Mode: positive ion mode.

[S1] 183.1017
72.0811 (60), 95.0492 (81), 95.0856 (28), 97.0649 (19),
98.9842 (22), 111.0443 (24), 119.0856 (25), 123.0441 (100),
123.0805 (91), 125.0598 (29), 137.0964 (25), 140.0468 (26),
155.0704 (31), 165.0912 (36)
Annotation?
Likely formula C10H14O3 ([M+H]+, ion C10H15O3+). Observed at 182 s.
Assigned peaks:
95.0492: C6H7O+ (loss of C4H8O2)
95.0856: C7H11+ (loss of C3H4O3)
97.0649: C6H9O+ (loss of C4H6O2)
111.0443: C6H7O2+ (loss of C4H8O)
119.0856: C9H11+ (loss of CH2O2 + H2O)
123.0441: C7H7O2+ (loss of C3H8O)
123.0805: C8H11O+ (loss of C2H4O2)
125.0598: C7H9O2+ (loss of C3H6O)
137.0964: C9H13O+ (loss of CH2O2)
140.0468: C7H8O3+•
155.0704: C8H11O3+ (loss of C2H4)
165.0912: C10H13O2+ (loss of H2O)
Chance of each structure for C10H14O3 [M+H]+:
Ramulosin, CC1CC2CCCC(O)=C2C(=O)O1: 9%
Xylariolide F, Cc1oc(=O)ccc1CCC(C)O: 5%
other: 86%

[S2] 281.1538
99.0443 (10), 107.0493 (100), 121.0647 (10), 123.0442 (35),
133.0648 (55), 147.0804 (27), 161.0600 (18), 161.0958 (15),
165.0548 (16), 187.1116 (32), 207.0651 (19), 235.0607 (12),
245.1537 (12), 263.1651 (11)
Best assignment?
Tentative composition C19H21O2+. Observed at 182 s.
Assigned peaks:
99.0443: C5H7O2+
107.0493: C7H7O+
121.0647: C8H9O+
123.0442: C7H7O2+
133.0648: C9H9O+
147.0804: C10H11O+
161.0600: C10H9O2+
161.0958: C11H13O+
187.1116: C13H15O+ (loss of C6H6O)

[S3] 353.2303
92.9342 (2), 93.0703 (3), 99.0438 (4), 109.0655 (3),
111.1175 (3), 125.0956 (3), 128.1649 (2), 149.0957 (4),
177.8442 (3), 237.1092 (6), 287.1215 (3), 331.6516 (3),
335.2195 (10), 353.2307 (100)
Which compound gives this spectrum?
Likely formula C18H34O5 ([M+Na]+, ion C18H34NaO5+). A better scan would help confirm this. Observed at 183 s.
Assigned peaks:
93.0703: C7H9+
99.0438: C5H7O2+
109.0655: C7H9O+
111.1175: C8H15+
125.0956: C8H13O+
149.0957: C10H13O+
237.1092: C11H18NaO4+
335.2195: C18H32NaO4+ (loss of H2O)
353.2307: C18H34NaO5+ (precursor)

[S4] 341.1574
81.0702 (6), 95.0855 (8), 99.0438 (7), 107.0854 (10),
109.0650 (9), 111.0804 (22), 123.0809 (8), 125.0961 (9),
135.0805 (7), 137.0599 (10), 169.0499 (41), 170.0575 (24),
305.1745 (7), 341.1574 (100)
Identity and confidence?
Tentative composition C15H26NaO7+. Another ion of the same compound would help confirm this. Observed at 184 s.
Assigned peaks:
81.0702: C6H9+
95.0855: C7H11+
99.0438: C5H7O2+
107.0854: C8H11+
109.0650: C7H9O+
111.0804: C7H11O+
123.0809: C8H11O+
125.0961: C8H13O+
135.0805: C9H11O+
137.0599: C8H9O2+
169.0499: C8H9O4+
170.0575: C8H10O4+•
341.1574: C15H26NaO7+ (precursor)

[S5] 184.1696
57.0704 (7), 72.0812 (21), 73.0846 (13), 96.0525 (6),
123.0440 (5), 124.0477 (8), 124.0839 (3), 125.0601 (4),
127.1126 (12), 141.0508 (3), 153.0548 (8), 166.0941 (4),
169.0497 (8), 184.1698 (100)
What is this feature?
Likely formula C11H21NO ([M+H]+, ion C11H22NO+). Observed at 186 s.

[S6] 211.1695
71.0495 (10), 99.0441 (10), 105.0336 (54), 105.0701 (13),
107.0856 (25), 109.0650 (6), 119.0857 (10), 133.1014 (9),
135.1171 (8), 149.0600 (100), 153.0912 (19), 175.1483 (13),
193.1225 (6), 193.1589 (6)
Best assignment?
Likely formula C13H22O2 ([M+H]+, ion C13H23O2+). Observed at 189 s.

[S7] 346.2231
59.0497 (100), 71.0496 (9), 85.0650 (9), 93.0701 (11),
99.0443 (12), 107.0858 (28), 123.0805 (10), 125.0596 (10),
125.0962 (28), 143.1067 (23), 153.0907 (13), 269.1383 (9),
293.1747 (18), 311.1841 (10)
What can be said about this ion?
Likely formula C17H28O6 ([M+NH4]+, ion C17H32NO6+). Observed at 191 s.
Assigned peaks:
59.0497: C3H7O+
71.0496: C4H7O+
85.0650: C5H9O+
93.0701: C7H9+
99.0443: C5H7O2+
107.0858: C8H11+
123.0805: C8H11O+
125.0596: C7H9O2+
125.0962: C8H13O+
143.1067: C8H15O2+
153.0907: C9H13O2+
269.1383: C14H21O5+ (loss of C3H11NO)
293.1747: C17H25O4+ (loss of 2 H2O + NH3)

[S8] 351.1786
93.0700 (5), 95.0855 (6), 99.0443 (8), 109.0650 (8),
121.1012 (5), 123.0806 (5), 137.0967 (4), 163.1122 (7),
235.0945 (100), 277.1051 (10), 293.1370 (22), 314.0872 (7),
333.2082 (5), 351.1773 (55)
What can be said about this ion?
Likely formula C17H28O6 ([M+Na]+, ion C17H28NaO6+). A better scan would help confirm this. Observed at 193 s.
Assigned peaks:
93.0700: C7H9+
95.0855: C7H11+
99.0443: C5H7O2+
109.0650: C7H9O+
121.1012: C9H13+
123.0806: C8H11O+
137.0967: C9H13O+
163.1122: C11H15O+
235.0945: C11H16NaO4+
277.1051: C13H18NaO5+ (loss of C4H10O)
293.1370: C14H22NaO5+ (loss of C3H6O)
351.1773: C17H28NaO6+ (precursor)

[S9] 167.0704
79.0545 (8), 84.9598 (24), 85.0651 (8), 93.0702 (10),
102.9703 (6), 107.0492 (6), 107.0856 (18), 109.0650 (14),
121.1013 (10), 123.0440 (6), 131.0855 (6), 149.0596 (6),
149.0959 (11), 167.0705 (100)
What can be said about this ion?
Ion formula C9H11O3+; adduct and structure open. May be an in-source fragment. Observed at 194 s.
Assigned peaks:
79.0545: C6H7+ (loss of C3H4O3)
85.0651: C5H9O+ (loss of C4H2O2)
93.0702: C7H9+ (loss of C2H2O3)
107.0492: C7H7O+ (loss of C2H4O2)
109.0650: C7H9O+ (loss of C2H2O2)
123.0440: C7H7O2+ (loss of C2H4O)
149.0596: C9H9O2+ (loss of H2O)
167.0705: C9H11O3+ (precursor)

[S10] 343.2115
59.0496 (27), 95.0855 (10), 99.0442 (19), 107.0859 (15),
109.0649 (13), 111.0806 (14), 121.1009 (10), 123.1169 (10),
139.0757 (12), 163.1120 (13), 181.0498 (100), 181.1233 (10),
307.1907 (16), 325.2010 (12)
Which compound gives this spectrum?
Likely formula C18H30O6 ([M+H]+, ion C18H31O6+). Observed at 195 s.
Assigned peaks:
59.0496: C3H7O+
95.0855: C7H11+
99.0442: C5H7O2+
107.0859: C8H11+
109.0649: C7H9O+
111.0806: C7H11O+
121.1009: C9H13+
123.1169: C9H15+
139.0757: C8H11O2+
163.1120: C11H15O+
181.0498: C9H9O4+
181.1233: C11H17O2+
307.1907: C18H27O4+ (loss of 2 H2O)
325.2010: C18H29O5+ (loss of H2O)

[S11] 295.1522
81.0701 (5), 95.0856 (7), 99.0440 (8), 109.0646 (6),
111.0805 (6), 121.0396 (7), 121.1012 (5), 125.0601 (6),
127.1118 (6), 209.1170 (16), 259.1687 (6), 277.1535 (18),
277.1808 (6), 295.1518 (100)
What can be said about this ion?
Tentative composition C14H24NaO5+. Another ion of the same compound would help confirm this. Observed at 195 s.
Assigned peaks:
81.0701: C6H9+
95.0856: C7H11+
99.0440: C5H7O2+
109.0646: C7H9O+
111.0805: C7H11O+
121.1012: C9H13+
125.0601: C7H9O2+
127.1118: C8H15O+
209.1170: C12H17O3+ (loss of C2H7NaO2)
295.1518: C14H24NaO5+ (precursor)

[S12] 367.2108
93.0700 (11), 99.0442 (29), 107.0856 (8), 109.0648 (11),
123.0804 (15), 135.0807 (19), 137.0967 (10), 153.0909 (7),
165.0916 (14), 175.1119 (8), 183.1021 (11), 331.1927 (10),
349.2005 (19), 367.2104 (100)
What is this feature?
Ion formula C20H31O6+; adduct and structure open. A better scan would help confirm this. Observed at 196 s.
Assigned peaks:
93.0700: C7H9+
99.0442: C5H7O2+
107.0856: C8H11+
109.0648: C7H9O+
123.0804: C8H11O+
135.0807: C9H11O+
137.0967: C9H13O+
153.0909: C9H13O2+
165.0916: C10H13O2+
175.1119: C12H15O+
183.1021: C10H15O3+
349.2005: C20H29O5+ (loss of H2O)
367.2104: C20H31O6+ (precursor)

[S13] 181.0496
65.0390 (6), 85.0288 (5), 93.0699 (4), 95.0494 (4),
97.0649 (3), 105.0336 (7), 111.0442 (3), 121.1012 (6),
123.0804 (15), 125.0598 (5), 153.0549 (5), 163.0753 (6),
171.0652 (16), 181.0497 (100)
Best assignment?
Ion formula C9H9O4+; adduct and structure open. Observed at 197 s.
Assigned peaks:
65.0390: C5H5+
85.0288: C4H5O2+ (loss of C5H4O2)
93.0699: C7H9+ (loss of C2O4)
95.0494: C6H7O+ (loss of C3H2O3)
97.0649: C6H9O+ (loss of C3O3)
105.0336: C7H5O+ (loss of C2H4O3)
111.0442: C6H7O2+ (loss of C3H2O2)
125.0598: C7H9O2+ (loss of C2O2)
153.0549: C8H9O3+ (loss of CO)
181.0497: C9H9O4+ (precursor)

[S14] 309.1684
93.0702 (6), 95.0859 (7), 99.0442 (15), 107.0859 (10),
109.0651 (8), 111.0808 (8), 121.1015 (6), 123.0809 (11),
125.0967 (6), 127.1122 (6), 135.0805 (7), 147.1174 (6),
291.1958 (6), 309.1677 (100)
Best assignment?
By mass alone: 147.1174 C11H15+, 135.0805 C9H11O+, 127.1122 C8H15O+, 125.0967 C8H13O+, 123.0809 C8H11O+, 121.1015 C9H13+, 111.0808 C7H11O+, 109.0651 C7H9O+, 107.0859 C8H11+, 99.0442 C5H7O2+, 95.0859 C7H11+, 93.0702 C7H9+. Formula candidates: C15H26NaO5+ (score 0.14, explains 91%). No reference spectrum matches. Observed at 198 s.

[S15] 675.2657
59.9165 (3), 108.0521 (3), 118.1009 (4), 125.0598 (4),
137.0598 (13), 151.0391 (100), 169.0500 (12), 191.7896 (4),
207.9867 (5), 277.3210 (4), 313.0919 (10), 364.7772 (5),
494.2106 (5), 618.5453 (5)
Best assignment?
[M+H]+ of C34H42O14; a weak lead is COc1cc(CC(CO)C(CO)Cc2ccc(OC3OC(COC(=O)c4ccc(O)c(OC)c4)C(O)C(O)C3O)c(OC)c2)ccc1O or something close to it. Observed at 200 s.
Assigned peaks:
125.0598: C7H9O2+
137.0598: C8H9O2+
151.0391: C8H7O3+
169.0500: C8H9O4+
313.0919: C14H17O8+
Chance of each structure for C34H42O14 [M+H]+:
COc1cc(CC(CO)C(CO)Cc2ccc(OC3OC(COC(=O)c4ccc(O)c(OC)c4)C(O)C(O)C3O)c(OC)c2)ccc1O: 41%
other: 59%

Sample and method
Species: Homo sapiens
Acquired on: Q Exactive
Material: skin swab
Study: Pharm vs Control Skin study
Keywords: Skin, Metabolomics, Drugs
Accession: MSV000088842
